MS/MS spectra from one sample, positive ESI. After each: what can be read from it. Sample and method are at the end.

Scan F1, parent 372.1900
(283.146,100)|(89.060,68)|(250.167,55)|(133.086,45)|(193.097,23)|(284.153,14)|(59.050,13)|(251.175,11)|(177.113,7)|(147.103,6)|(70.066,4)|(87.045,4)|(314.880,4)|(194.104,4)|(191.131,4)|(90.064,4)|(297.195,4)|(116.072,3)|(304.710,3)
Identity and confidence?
Fragments with one fitting formula: 89.060 C4H9O2+, 59.050 C3H7O+. Commonly read as 89.060 (polyethylene glycol unit), though other structures fit. Observed at 2.3 min.

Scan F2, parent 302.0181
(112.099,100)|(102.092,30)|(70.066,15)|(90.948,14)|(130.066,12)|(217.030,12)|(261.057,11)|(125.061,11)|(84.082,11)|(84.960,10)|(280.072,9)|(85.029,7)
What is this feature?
Fragments with one fitting formula: 85.029 C4H5O2+, 84.082 C5H10N+, 70.066 C4H8N+. Observed at 0.8 min.

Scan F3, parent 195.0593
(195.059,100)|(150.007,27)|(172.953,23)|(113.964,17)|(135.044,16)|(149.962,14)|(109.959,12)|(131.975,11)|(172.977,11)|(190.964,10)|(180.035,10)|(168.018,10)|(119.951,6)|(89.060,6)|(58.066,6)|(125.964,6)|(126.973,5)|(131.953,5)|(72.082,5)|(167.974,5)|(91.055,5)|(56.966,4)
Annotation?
Fragments with one fitting formula: 91.055 C7H7+. Commonly read as 91.055 (benzyl or tropylium), though other structures fit. Observed at 1.3 min.

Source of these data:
Organism: Homo sapiens
Mass spectrometer: Q Exactive
Preparation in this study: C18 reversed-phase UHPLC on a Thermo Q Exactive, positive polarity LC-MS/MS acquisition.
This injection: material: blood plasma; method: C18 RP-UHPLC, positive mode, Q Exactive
Project: ONR HumanStudy
Repository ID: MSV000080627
